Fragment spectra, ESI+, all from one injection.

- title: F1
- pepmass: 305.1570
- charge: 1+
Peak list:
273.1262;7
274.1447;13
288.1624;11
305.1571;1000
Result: Ion formula C12H26NaO7+; adduct and structure open. This ion alone may not settle the call. It comes off at 46 s.

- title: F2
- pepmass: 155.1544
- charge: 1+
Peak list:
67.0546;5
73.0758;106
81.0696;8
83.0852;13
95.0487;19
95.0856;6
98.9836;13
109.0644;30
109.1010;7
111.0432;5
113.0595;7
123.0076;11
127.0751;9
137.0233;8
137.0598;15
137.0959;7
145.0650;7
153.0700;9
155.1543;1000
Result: Ion C9H19N2+, likely [M+H]+ of C9H18N2; structure open. It comes off at 62 s.
Chance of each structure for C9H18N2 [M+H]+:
- N'-cyclohexyl-N,N-dimethylmethanimidamide, CN(C)C=NC1CCCCC1 0.07
- N'-cyclohexylpropanimidamide, CCC(N)=NC1CCCCC1 0.03
- none of these 0.90

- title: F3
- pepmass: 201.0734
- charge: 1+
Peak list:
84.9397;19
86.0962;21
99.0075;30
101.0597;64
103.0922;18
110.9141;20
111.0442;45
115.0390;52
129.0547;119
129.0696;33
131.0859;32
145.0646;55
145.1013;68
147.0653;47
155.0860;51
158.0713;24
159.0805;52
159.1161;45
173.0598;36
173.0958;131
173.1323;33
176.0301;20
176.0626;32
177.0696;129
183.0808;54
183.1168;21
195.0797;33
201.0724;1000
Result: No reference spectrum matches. No formula scored well. Fragments with one fitting formula: 155.0860 C12H11+, 147.0653 C6H11O4+, 129.0696 C10H9+, 129.0547 C6H9O3+, 101.0597 C5H9O2+. It comes off at 63 s.

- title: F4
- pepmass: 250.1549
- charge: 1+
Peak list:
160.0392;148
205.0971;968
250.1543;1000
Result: Ion formula probably C13H20N3O2+. It comes off at 67 s.

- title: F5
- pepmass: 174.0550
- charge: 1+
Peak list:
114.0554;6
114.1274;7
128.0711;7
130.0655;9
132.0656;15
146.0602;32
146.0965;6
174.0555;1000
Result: Tentatively Quinoline-3-carboxylic acid, O=C(O)c1cnc2ccccc2c1 (C10H7NO2, [M+H]+). It comes off at 69 s.

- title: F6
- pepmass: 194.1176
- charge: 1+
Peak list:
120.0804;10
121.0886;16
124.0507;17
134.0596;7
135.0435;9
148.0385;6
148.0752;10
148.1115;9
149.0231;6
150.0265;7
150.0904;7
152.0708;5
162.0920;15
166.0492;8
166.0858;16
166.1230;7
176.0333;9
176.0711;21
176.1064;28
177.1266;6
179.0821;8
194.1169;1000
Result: Ion C11H16NO2+, likely [M+H]+ of C11H15NO2; structure open. It comes off at 73 s.

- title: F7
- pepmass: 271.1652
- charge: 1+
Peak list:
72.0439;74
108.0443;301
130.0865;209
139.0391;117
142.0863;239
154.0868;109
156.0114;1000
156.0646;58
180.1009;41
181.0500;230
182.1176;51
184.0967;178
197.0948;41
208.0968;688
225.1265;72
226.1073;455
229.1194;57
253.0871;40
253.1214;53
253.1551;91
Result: Ion C13H23N2O4+, likely [M+H]+ of C13H22N2O4; structure open. A better scan would help confirm this. It comes off at 76 s.

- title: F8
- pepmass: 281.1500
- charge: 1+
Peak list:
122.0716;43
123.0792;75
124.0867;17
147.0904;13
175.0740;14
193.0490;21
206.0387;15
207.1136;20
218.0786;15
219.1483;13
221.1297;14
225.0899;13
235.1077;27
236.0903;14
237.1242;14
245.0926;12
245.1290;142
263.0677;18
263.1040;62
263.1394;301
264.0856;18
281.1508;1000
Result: Ion formula probably C14H21N2O4+. It comes off at 83 s.

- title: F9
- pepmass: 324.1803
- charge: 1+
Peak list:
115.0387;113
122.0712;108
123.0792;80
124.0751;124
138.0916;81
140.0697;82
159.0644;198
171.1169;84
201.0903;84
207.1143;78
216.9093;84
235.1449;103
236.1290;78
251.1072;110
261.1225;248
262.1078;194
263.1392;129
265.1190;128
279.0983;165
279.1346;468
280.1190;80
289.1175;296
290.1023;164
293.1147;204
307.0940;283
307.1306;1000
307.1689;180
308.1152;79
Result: Ion formula probably C17H26NO5+. A better scan would help confirm this. Some main peaks are unassigned, so the spectrum may be mixed. It comes off at 92 s.

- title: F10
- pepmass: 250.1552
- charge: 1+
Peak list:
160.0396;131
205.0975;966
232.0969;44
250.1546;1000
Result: Ion formula probably C13H20N3O2+. It comes off at 93 s.

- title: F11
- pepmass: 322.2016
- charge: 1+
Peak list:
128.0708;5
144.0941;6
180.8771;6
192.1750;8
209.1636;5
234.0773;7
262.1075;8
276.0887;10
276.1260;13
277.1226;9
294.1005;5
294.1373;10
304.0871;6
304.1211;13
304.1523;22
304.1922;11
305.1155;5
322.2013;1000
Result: Ion formula probably C18H28NO4+. It comes off at 102 s.

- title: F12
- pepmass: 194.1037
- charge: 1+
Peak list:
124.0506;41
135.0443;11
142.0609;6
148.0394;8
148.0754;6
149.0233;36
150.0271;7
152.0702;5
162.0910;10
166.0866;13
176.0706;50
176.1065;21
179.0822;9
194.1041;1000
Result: Ion formula probably C8H12N5O+. It comes off at 109 s.

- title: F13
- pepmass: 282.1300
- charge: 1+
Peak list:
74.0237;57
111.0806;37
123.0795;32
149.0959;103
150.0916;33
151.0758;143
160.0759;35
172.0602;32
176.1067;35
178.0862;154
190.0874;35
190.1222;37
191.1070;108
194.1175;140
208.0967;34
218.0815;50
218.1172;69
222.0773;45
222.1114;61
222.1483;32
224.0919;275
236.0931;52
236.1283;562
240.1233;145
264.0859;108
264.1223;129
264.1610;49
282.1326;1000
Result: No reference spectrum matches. No formula scored well. Fragments with one fitting formula: 111.0806 C7H11O+, 74.0237 C2H4NO2+. It comes off at 113 s.

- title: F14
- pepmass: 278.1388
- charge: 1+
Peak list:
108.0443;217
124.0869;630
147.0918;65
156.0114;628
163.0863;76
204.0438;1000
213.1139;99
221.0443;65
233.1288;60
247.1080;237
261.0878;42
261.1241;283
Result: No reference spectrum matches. No formula scored well. Fragments with one fitting formula: 147.0918 C9H11N2+, 124.0869 C6H10N3+, 108.0443 C6H6NO+. It comes off at 123 s.

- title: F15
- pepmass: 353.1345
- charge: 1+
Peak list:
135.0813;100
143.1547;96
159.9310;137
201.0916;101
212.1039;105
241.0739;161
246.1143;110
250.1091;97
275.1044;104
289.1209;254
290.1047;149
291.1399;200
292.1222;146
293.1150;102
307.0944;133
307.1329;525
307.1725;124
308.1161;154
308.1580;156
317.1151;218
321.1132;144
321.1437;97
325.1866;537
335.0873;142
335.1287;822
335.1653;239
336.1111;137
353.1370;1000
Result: Ion formula C16H21N2O7+; adduct and structure open. A better scan would help confirm this. It comes off at 123 s.

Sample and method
Source given for the study: environmental samples
Mass spectrometer: Q Exactive
Preparation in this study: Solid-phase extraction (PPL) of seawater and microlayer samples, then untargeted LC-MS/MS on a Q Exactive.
Extract: solid-phase extraction (PPL)
Setting: seaspray mesocosm
Material: total organic matter
Project: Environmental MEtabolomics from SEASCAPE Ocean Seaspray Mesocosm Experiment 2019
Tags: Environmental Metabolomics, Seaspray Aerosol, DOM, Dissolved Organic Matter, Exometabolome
